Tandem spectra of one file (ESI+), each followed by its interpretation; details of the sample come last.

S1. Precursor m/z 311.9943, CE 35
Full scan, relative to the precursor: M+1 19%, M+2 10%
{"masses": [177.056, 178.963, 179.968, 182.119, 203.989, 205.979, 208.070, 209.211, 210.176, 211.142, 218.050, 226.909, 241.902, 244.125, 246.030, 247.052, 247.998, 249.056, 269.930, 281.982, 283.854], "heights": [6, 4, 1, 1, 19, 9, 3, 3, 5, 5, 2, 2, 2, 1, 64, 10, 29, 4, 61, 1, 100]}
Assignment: Likely inorganic or metal-containing ion. A better scan would help confirm this. Observed at 2.4 min.

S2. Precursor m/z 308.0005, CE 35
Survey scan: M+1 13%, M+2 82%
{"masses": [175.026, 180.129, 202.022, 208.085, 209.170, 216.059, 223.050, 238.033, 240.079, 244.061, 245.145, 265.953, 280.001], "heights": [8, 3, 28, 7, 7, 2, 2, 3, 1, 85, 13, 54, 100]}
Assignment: Likely inorganic or metal-containing ion. A better scan would help confirm this. Observed at 2.5 min.

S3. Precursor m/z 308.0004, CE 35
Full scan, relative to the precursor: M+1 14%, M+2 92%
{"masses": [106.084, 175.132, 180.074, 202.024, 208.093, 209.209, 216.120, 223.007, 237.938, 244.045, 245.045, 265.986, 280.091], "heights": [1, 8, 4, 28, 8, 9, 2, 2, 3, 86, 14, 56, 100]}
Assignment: Likely inorganic or metal-containing ion. A better scan would help confirm this. Observed at 2.4 min.

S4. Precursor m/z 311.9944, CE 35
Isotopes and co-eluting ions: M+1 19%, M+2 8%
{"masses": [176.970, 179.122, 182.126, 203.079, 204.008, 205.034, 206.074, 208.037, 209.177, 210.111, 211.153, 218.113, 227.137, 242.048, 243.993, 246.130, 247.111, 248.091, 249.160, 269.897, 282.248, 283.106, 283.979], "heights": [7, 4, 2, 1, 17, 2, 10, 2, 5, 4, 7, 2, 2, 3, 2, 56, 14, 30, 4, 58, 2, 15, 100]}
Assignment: Likely inorganic or metal-containing ion. A better scan would help confirm this. Observed at 2.4 min.

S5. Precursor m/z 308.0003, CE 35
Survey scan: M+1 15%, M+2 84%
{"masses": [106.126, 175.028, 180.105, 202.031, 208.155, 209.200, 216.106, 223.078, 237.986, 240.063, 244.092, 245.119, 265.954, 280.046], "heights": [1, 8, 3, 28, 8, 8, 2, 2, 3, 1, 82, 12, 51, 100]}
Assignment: Likely inorganic or metal-containing ion. A better scan would help confirm this. Observed at 2.4 min.

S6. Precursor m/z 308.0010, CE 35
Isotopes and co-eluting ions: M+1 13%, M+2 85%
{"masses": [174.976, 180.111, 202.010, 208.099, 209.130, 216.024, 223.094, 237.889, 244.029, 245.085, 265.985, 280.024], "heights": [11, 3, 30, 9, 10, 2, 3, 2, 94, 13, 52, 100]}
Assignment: Likely inorganic or metal-containing ion. A better scan would help confirm this. Observed at 2.5 min.

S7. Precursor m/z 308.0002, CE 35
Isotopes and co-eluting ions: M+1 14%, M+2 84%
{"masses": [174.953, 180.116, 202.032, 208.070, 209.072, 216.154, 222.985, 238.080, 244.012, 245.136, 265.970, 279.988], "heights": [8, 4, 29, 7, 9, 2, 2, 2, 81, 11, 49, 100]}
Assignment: Likely inorganic or metal-containing ion. A better scan would help confirm this. Observed at 2.3 min.

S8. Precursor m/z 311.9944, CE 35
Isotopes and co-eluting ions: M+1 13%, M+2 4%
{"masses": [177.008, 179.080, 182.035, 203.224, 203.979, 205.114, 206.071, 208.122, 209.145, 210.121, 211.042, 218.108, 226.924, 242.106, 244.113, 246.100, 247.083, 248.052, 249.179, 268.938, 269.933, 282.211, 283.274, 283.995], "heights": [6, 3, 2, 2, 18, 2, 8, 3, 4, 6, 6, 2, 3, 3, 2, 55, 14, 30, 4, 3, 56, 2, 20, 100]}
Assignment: Likely inorganic or metal-containing ion. A better scan would help confirm this. Observed at 2.4 min.

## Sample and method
Source given for the study: Brassica oleracea var. capitata
Acquired on: LTQ-FT (Thermo Fisher Scientific)
Run details: tissue: leaf; organism: Brassica oleracea var. capitata; cultivar: Kinkei201gou
Dataset: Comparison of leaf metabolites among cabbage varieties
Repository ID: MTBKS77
